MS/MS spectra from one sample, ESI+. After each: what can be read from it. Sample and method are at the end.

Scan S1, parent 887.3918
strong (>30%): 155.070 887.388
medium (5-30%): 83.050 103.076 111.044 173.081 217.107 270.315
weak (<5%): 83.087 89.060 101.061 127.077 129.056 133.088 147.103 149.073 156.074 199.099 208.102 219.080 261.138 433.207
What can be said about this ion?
C40H64NaO20+; most likely C40H64O20 as [M+Na]+. No structure assigned. Another ion of the same compound would help confirm this. (p = 0.84). Observed at 6.6 min.
Annotated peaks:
887.388 = C40H64NaO20+ precursor
199.099 = C10H15O4+
147.103 = C7H15O3+
129.056 = C6H9O3+
111.044 = C6H7O2+
103.076 = C5H11O2+
89.060 = C4H9O2+
83.087 = C6H11+
83.050 = C5H7O+

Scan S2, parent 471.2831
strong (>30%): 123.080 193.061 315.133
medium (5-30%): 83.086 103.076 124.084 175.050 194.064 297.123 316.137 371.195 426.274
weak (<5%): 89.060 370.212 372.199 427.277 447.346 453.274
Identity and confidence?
Best ion formula, uncertain: C27H39N2O5+. (p = 0.52). Observed at 6.4 min.
Annotated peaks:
371.195 = C21H27N2O4+
315.133 = C17H19N2O4+
297.123 = C17H17N2O3+
193.061 = C9H9N2O3+
175.050 = C9H7N2O2+
123.080 = C8H11O+
103.076 = C5H11O2+
83.086 = C6H11+

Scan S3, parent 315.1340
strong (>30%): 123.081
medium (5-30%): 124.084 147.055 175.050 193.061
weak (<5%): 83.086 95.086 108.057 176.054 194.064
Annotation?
Best ion formula, uncertain: C17H19N2O4+. (p = 0.69). Observed at 6.4 min.
Annotated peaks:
193.061 = C9H9N2O3+
175.050 = C9H7N2O2+
147.055 = C8H7N2O+
123.081 = C8H11O+
95.086 = C7H11+

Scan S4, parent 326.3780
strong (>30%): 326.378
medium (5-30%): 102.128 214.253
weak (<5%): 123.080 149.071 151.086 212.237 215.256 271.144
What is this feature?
Best ion formula, uncertain: C22H48N+. (p = 0.77). Observed at 6.4 min.
Annotated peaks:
326.378 = C22H48N+ precursor
214.253 = C14H32N+
212.237 = C14H30N+
102.128 = C6H16N+

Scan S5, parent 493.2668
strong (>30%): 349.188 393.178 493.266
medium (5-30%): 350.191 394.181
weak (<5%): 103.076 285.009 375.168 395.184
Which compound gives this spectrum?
C27H38N2NaO5+; most likely C27H38N2O5 as [M+Na]+. No structure assigned. Another ion of the same compound would help confirm this. (p = 0.83). Observed at 6.4 min.
Annotated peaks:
493.266 = C27H38N2NaO5+ precursor
393.178 = C21H26N2NaO4+
103.076 = C5H11O2+

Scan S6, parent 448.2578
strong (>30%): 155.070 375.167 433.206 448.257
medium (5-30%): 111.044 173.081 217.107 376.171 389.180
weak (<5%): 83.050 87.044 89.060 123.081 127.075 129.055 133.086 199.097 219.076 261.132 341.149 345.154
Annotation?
Best ion formula, uncertain: C25H35N3NaO3+. Another ion of the same compound would help confirm this. (p = 0.79). Observed at 6.4 min.
Annotated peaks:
448.257 = C25H35N3NaO3+ precursor
389.180 = C22H26N2NaO3+ (loss of C3H9N)
375.167 = C21H24N2NaO3+ (loss of C4H11N)
123.081 = C8H11O+
111.044 = C6H7O2+
83.050 = C5H7O+

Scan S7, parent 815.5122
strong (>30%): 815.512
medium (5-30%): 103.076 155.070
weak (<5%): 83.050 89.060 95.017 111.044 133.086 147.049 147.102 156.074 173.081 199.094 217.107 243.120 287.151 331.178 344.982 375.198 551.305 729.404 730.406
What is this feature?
C41H76NaO14+; most likely C41H76O14 as [M+Na]+. No structure assigned. Another ion of the same compound would help confirm this. (p = 0.72). Observed at 6.6 min.
Annotated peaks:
815.512 = C41H76NaO14+ precursor
729.404 = C35H62NaO14+ (loss of C6H14)
331.178 = C16H27O7+
287.151 = C14H23O6+
199.094 = C8H16NaO4+
147.102 = C7H15O3+
111.044 = C6H7O2+
103.076 = C5H11O2+
89.060 = C4H9O2+
83.050 = C5H7O+

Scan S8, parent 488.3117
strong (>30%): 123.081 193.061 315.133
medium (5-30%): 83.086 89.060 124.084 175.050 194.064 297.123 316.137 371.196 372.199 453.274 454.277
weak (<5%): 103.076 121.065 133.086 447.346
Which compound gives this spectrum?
C27H42N3O5+; most likely C27H38N2O5 as [M+NH4]+. No structure assigned. (p = 0.89). Observed at 6.5 min.
Annotated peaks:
453.274 = C27H37N2O4+ (loss of H2O + NH3)
371.196 = C21H27N2O4+
315.133 = C17H19N2O4+
193.061 = C9H9N2O3+
175.050 = C9H7N2O2+
123.081 = C8H11O+
103.076 = C5H11O2+
83.086 = C6H11+

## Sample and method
Species: Homo sapiens
Mass spectrometer: Q Exactive
Preparation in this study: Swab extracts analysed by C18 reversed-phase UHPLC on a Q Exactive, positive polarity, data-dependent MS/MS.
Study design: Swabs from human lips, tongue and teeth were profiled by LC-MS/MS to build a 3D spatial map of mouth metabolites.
Method: C18 RP-UHPLC, Q Exactive, positive mode
Material: mouth swab
Dataset: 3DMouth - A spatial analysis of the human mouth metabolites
